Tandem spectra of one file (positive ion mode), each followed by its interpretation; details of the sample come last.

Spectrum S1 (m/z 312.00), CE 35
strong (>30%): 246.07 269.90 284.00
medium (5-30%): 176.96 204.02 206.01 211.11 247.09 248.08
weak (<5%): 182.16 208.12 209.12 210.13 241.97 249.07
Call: Reads as inorganic or metal-containing ion. A better scan would help confirm this. Confidence 0.78. It comes off at 1.7 min.

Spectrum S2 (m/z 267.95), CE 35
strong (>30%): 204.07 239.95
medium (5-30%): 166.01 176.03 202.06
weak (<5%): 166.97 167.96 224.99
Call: Reads as inorganic or metal-containing ion. A better scan would help confirm this. Confidence 0.78. It comes off at 1.7 min.

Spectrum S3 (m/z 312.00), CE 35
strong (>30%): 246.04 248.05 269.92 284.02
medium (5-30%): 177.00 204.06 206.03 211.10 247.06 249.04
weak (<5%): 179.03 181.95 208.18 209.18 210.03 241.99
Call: Reads as inorganic or metal-containing ion. A better scan would help confirm this. Confidence 0.78. It comes off at 1.8 min.

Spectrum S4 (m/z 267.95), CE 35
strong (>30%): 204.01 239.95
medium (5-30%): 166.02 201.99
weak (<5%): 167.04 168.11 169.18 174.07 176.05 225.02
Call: Reads as inorganic or metal-containing ion. A better scan would help confirm this. Confidence 0.77. It comes off at 1.8 min.

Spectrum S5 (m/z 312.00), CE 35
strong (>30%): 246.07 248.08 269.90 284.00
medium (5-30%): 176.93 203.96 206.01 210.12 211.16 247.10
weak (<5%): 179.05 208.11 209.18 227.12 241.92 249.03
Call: Reads as inorganic or metal-containing ion. A better scan would help confirm this. Confidence 0.78. It comes off at 1.8 min.

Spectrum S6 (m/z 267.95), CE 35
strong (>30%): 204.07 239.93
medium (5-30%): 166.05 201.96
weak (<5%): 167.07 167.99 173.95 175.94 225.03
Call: Reads as inorganic or metal-containing ion. A better scan would help confirm this. Confidence 0.78. It comes off at 1.8 min.

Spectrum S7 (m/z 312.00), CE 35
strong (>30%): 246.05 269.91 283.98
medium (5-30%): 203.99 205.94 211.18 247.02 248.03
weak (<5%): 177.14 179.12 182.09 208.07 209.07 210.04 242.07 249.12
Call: Reads as inorganic or metal-containing ion. A better scan would help confirm this. Confidence 0.78. It comes off at 1.8 min.

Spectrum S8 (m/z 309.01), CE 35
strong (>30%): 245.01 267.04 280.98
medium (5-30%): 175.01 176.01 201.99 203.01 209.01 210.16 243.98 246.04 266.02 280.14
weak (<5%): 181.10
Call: Reads as siloxane background ion. A better scan would help confirm this. Confidence 0.93. It comes off at 1.8 min.

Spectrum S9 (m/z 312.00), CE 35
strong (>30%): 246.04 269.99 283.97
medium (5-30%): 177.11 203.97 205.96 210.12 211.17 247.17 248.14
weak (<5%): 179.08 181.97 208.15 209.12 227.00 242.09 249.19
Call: Reads as inorganic or metal-containing ion. A better scan would help confirm this. Confidence 0.78. It comes off at 1.8 min.

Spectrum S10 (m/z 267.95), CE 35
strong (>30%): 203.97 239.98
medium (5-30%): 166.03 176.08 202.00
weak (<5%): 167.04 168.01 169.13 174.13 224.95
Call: Reads as inorganic or metal-containing ion. A better scan would help confirm this. Confidence 0.78. It comes off at 1.8 min.

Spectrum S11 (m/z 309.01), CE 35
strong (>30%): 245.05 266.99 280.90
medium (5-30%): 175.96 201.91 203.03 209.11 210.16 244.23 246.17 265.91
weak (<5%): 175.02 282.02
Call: Reads as siloxane background ion. A better scan would help confirm this. Confidence 0.93. It comes off at 1.9 min.

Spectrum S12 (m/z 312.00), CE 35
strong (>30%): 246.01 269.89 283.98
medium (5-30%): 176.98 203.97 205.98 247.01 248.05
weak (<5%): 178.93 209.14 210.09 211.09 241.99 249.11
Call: Reads as inorganic or metal-containing ion. A better scan would help confirm this. Confidence 0.78. It comes off at 1.9 min.

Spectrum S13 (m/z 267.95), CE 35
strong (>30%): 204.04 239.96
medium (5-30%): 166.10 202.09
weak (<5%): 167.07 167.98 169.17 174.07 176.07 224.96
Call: Reads as inorganic or metal-containing ion. A better scan would help confirm this. Confidence 0.78. It comes off at 1.9 min.

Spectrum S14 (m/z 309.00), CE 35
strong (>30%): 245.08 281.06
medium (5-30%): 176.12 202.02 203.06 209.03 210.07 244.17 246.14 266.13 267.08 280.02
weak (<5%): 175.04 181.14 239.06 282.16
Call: Reads as siloxane background ion. A better scan would help confirm this. Confidence 0.93. It comes off at 1.9 min.

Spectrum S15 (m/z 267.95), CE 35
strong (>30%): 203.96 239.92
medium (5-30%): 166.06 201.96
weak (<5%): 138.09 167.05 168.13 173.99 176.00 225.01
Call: Reads as inorganic or metal-containing ion. A better scan would help confirm this. Confidence 0.78. It comes off at 1.9 min.

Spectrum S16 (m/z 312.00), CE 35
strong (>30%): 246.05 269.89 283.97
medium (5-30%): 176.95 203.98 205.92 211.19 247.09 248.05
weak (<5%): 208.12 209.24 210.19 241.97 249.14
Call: Reads as inorganic or metal-containing ion. A better scan would help confirm this. Confidence 0.78. It comes off at 1.9 min.

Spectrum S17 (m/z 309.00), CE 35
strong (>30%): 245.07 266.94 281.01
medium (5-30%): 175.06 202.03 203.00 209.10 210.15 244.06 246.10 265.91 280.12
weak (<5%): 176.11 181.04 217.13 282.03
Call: Reads as siloxane background ion. A better scan would help confirm this. Confidence 0.93. It comes off at 1.9 min.

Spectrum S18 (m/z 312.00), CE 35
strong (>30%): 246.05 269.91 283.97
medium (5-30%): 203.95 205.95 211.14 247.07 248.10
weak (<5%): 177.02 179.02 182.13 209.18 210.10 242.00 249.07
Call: Reads as inorganic or metal-containing ion. A better scan would help confirm this. Confidence 0.78. It comes off at 1.9 min.

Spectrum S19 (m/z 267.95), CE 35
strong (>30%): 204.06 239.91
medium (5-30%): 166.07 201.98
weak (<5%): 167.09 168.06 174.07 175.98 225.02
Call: Reads as inorganic or metal-containing ion. Confidence 0.80. It comes off at 2.0 min.

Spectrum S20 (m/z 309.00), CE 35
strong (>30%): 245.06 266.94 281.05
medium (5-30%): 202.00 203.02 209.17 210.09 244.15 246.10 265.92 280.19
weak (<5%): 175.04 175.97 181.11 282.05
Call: Reads as siloxane background ion. A better scan would help confirm this. Confidence 0.93. It comes off at 2.0 min.

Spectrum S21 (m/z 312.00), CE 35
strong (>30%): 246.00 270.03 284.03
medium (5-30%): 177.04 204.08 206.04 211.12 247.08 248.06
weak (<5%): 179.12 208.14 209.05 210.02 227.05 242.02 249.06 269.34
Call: Reads as inorganic or metal-containing ion. A better scan would help confirm this. Confidence 0.78. It comes off at 2.0 min.

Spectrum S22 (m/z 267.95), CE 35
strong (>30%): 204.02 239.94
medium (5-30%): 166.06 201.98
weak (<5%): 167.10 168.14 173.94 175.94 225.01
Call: Reads as inorganic or metal-containing ion. A better scan would help confirm this. Confidence 0.78. It comes off at 2.0 min.

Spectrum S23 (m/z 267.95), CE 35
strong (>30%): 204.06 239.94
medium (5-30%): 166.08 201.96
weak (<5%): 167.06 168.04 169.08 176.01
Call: Reads as inorganic or metal-containing ion. A better scan would help confirm this. Confidence 0.78. It comes off at 2.0 min.

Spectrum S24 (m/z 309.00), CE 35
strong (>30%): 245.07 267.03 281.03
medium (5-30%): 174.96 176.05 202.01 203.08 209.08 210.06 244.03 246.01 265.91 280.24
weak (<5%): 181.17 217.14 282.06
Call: Reads as siloxane background ion. A better scan would help confirm this. Confidence 0.93. It comes off at 2.0 min.

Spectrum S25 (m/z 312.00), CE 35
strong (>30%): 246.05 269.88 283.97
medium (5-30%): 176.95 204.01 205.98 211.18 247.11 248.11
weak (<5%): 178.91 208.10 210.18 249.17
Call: Reads as inorganic or metal-containing ion. A better scan would help confirm this. Confidence 0.78. It comes off at 2.0 min.

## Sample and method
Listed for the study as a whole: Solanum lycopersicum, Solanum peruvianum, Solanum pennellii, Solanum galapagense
MS platform: LTQ-FT (Thermo Fisher Scientific)
Sample: cultivar: Furikoma; tissue: fruit; organism: Solanum lycopersicum
Dataset: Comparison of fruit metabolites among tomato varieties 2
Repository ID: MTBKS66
